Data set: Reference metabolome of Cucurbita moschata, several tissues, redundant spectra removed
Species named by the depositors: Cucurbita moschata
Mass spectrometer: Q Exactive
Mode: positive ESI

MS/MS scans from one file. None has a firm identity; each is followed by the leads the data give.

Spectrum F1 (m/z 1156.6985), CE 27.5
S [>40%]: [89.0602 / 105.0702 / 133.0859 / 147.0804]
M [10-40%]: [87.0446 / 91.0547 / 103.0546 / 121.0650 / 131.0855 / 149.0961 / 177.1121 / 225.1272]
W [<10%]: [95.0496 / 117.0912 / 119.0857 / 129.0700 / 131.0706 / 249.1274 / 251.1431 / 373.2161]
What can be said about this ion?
Small ions: 149.0961 C10H13O+, 147.0804 C10H11O+, 133.0859 C6H13O3+, 131.0855 C10H11+, 131.0706 C6H11O3+, 129.0700 C10H9+, 121.0650 C8H9O+, 119.0857 C9H11+, 105.0702 C8H9+, 103.0546 C8H7+, 95.0496 C6H7O+, 91.0547 C7H7+, 89.0602 C4H9O2+, 87.0446 C4H7O2+. Commonly read as 133.0859 (polyethylene glycol unit), 91.0547 (benzyl or tropylium), 89.0602 (polyethylene glycol unit), though other structures fit.

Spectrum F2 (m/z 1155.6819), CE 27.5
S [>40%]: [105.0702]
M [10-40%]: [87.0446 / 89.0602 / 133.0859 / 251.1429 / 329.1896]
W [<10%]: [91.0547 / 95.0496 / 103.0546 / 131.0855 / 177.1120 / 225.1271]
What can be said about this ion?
Small ions: 133.0859 C6H13O3+, 131.0855 C10H11+, 105.0702 C8H9+, 103.0546 C8H7+, 89.0602 C4H9O2+, 87.0446 C4H7O2+. Commonly read as 133.0859 (polyethylene glycol unit), 89.0602 (polyethylene glycol unit), though other structures fit.

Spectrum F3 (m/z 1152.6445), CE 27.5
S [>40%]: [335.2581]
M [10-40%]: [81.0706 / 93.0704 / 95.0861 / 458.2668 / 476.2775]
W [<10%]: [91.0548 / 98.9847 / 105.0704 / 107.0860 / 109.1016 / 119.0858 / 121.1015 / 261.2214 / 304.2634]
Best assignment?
Small ions: 121.1015 C9H13+, 107.0860 C8H11+, 105.0704 C8H9+, 95.0861 C7H11+, 93.0704 C7H9+, 91.0548 C7H7+, 81.0706 C6H9+.

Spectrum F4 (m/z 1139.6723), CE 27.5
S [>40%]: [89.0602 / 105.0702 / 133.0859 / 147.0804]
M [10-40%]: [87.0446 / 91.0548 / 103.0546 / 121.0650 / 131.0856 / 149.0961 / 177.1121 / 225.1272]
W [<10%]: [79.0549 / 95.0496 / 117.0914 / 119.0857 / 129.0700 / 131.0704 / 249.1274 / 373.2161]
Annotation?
Small ions: 149.0961 C10H13O+, 147.0804 C10H11O+, 133.0859 C6H13O3+, 131.0856 C10H11+, 131.0704 C6H11O3+, 129.0700 C10H9+, 121.0650 C8H9O+, 119.0857 C9H11+, 105.0702 C8H9+, 103.0546 C8H7+, 95.0496 C6H7O+, 91.0548 C7H7+, 89.0602 C4H9O2+, 87.0446 C4H7O2+, 79.0549 C6H7+. Commonly read as 133.0859 (polyethylene glycol unit), 91.0548 (benzyl or tropylium), 89.0602 (polyethylene glycol unit), though other structures fit.

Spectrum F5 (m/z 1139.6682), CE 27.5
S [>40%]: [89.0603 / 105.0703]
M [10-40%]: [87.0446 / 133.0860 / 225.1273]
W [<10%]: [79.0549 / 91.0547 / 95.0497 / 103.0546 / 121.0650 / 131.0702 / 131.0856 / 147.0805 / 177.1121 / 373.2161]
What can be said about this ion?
Small ions: 133.0860 C6H13O3+, 131.0856 C10H11+, 105.0703 C8H9+, 103.0546 C8H7+, 89.0603 C4H9O2+, 87.0446 C4H7O2+, 79.0549 C6H7+. Commonly read as 133.0860 (polyethylene glycol unit), 89.0603 (polyethylene glycol unit), though other structures fit.

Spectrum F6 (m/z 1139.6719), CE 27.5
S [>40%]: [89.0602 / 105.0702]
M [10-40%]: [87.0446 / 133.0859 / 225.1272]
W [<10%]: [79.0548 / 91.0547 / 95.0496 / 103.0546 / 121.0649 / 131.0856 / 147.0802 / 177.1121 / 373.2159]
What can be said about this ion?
Small ions: 133.0859 C6H13O3+, 131.0856 C10H11+, 105.0702 C8H9+, 103.0546 C8H7+, 91.0547 C7H7+, 89.0602 C4H9O2+, 87.0446 C4H7O2+, 79.0548 C6H7+. Commonly read as 133.0859 (polyethylene glycol unit), 89.0602 (polyethylene glycol unit), though other structures fit.

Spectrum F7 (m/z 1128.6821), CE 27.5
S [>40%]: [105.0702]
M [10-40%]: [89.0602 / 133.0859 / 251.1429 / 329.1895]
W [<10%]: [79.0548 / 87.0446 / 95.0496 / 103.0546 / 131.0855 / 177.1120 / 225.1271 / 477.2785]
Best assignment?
Small ions: 133.0859 C6H13O3+, 131.0855 C10H11+, 105.0702 C8H9+, 103.0546 C8H7+, 89.0602 C4H9O2+, 87.0446 C4H7O2+, 79.0548 C6H7+. Commonly read as 133.0859 (polyethylene glycol unit), 89.0602 (polyethylene glycol unit), though other structures fit.

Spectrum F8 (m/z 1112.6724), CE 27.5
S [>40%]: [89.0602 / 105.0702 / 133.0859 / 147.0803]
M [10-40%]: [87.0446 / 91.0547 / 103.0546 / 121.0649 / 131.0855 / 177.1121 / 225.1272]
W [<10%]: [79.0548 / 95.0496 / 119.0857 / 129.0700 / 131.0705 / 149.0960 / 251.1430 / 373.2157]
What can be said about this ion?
Ion formula probably C58H98NO19+. Estimated probability 0.51.
Peak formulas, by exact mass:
  251.1430: C18H19O+
  225.1272: C16H17O+
  177.1121: C8H17O4+
  149.0960: C10H13O+
  147.0803: C10H11O+
  133.0859: C6H13O3+
  131.0855: C10H11+
  131.0705: C6H11O3+
  129.0700: C10H9+
  121.0649: C8H9O+
  119.0857: C9H11+
  105.0702: C8H9+
  103.0546: C8H7+
  95.0496: C6H7O+
  91.0547: C7H7+
  89.0602: C4H9O2+
  87.0446: C4H7O2+
  79.0548: C6H7+

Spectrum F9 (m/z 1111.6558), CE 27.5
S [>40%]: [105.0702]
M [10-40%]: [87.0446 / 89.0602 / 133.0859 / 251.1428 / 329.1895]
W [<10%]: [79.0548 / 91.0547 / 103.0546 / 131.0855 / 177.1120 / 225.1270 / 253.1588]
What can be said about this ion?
Small ions: 133.0859 C6H13O3+, 131.0855 C10H11+, 105.0702 C8H9+, 103.0546 C8H7+, 89.0602 C4H9O2+, 87.0446 C4H7O2+, 79.0548 C6H7+. Commonly read as 133.0859 (polyethylene glycol unit), 89.0602 (polyethylene glycol unit), though other structures fit.

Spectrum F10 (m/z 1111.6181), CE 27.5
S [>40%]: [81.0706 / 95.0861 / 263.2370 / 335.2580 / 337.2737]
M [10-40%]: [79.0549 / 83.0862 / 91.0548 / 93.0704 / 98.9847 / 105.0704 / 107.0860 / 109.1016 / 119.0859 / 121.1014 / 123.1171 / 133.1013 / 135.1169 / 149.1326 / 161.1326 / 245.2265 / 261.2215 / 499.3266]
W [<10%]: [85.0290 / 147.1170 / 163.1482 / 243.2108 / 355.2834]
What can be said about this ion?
Small ions: 163.1482 C12H19+, 161.1326 C12H17+, 149.1326 C11H17+, 147.1170 C11H15+, 135.1169 C10H15+, 133.1013 C10H13+, 123.1171 C9H15+, 121.1014 C9H13+, 119.0859 C9H11+, 109.1016 C8H13+, 107.0860 C8H11+, 105.0704 C8H9+, 95.0861 C7H11+, 93.0704 C7H9+, 91.0548 C7H7+, 85.0290 C4H5O2+, 83.0862 C6H11+, 81.0706 C6H9+, 79.0549 C6H7+. Commonly read as 91.0548 (benzyl or tropylium), though other structures fit.

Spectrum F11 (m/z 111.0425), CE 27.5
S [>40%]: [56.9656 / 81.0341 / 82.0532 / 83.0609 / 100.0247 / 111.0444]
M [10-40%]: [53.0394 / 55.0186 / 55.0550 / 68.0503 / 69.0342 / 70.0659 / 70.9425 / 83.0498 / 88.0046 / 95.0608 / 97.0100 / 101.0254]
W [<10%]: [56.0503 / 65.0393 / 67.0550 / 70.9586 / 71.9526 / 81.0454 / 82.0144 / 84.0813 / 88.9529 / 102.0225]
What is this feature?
Small ions: 81.0454 C4H5N2+.

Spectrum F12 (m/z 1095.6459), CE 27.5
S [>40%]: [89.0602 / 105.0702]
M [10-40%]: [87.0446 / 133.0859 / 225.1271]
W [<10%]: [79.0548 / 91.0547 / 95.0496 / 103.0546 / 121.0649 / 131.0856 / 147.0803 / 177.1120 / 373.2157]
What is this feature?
Small ions: 133.0859 C6H13O3+, 131.0856 C10H11+, 121.0649 C8H9O+, 105.0702 C8H9+, 103.0546 C8H7+, 89.0602 C4H9O2+, 87.0446 C4H7O2+, 79.0548 C6H7+. Commonly read as 133.0859 (polyethylene glycol unit), 89.0602 (polyethylene glycol unit), though other structures fit.

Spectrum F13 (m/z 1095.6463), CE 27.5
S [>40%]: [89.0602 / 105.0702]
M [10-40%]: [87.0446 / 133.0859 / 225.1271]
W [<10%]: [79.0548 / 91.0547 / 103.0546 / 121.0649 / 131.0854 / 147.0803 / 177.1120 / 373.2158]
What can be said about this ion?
Small ions: 133.0859 C6H13O3+, 131.0854 C10H11+, 121.0649 C8H9O+, 105.0702 C8H9+, 103.0546 C8H7+, 89.0602 C4H9O2+, 87.0446 C4H7O2+, 79.0548 C6H7+. Commonly read as 133.0859 (polyethylene glycol unit), 89.0602 (polyethylene glycol unit), though other structures fit.

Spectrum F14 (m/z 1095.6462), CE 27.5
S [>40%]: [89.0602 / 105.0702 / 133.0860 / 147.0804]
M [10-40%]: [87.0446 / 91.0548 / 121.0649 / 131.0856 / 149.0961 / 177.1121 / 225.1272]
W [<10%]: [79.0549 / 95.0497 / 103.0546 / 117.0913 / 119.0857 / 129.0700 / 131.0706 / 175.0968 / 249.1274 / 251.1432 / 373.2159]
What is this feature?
Small ions: 149.0961 C10H13O+, 147.0804 C10H11O+, 133.0860 C6H13O3+, 131.0856 C10H11+, 131.0706 C6H11O3+, 129.0700 C10H9+, 121.0649 C8H9O+, 119.0857 C9H11+, 105.0702 C8H9+, 103.0546 C8H7+, 95.0497 C6H7O+, 91.0548 C7H7+, 89.0602 C4H9O2+, 87.0446 C4H7O2+, 79.0549 C6H7+. Commonly read as 133.0860 (polyethylene glycol unit), 91.0548 (benzyl or tropylium), 89.0602 (polyethylene glycol unit), though other structures fit.

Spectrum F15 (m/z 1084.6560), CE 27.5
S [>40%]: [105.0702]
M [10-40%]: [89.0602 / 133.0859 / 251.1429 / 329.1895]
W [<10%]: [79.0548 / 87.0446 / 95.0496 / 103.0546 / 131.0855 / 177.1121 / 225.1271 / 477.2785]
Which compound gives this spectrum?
Small ions: 133.0859 C6H13O3+, 131.0855 C10H11+, 105.0702 C8H9+, 103.0546 C8H7+, 89.0602 C4H9O2+, 87.0446 C4H7O2+, 79.0548 C6H7+. Commonly read as 133.0859 (polyethylene glycol unit), 89.0602 (polyethylene glycol unit), though other structures fit.

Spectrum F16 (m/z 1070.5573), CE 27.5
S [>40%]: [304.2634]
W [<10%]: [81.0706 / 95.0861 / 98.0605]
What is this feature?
Small ions: 98.0605 C5H8NO+, 81.0706 C6H9+.

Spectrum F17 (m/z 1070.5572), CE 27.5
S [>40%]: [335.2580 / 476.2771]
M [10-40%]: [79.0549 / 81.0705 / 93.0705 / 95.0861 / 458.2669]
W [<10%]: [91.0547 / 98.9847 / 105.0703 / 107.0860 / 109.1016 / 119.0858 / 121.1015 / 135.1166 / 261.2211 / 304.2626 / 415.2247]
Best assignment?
Small ions: 121.1015 C9H13+, 109.1016 C8H13+, 107.0860 C8H11+, 105.0703 C8H9+, 95.0861 C7H11+, 93.0705 C7H9+, 91.0547 C7H7+, 81.0705 C6H9+, 79.0549 C6H7+.

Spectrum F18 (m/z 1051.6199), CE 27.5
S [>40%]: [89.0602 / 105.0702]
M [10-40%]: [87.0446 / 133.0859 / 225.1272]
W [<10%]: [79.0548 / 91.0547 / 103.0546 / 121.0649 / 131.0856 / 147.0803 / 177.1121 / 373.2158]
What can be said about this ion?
Small ions: 133.0859 C6H13O3+, 131.0856 C10H11+, 121.0649 C8H9O+, 105.0702 C8H9+, 103.0546 C8H7+, 89.0602 C4H9O2+, 87.0446 C4H7O2+, 79.0548 C6H7+. Commonly read as 133.0859 (polyethylene glycol unit), 89.0602 (polyethylene glycol unit), though other structures fit.

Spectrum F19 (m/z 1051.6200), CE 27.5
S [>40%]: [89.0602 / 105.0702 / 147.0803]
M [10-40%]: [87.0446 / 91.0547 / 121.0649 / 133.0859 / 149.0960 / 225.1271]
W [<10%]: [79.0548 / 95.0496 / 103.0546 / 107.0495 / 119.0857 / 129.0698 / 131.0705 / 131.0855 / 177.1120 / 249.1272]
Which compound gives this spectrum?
Small ions: 149.0960 C10H13O+, 133.0859 C6H13O3+, 131.0855 C10H11+, 129.0698 C10H9+, 121.0649 C8H9O+, 119.0857 C9H11+, 105.0702 C8H9+, 103.0546 C8H7+, 91.0547 C7H7+, 89.0602 C4H9O2+, 87.0446 C4H7O2+, 79.0548 C6H7+. Commonly read as 133.0859 (polyethylene glycol unit), 91.0547 (benzyl or tropylium), 89.0602 (polyethylene glycol unit), though other structures fit.
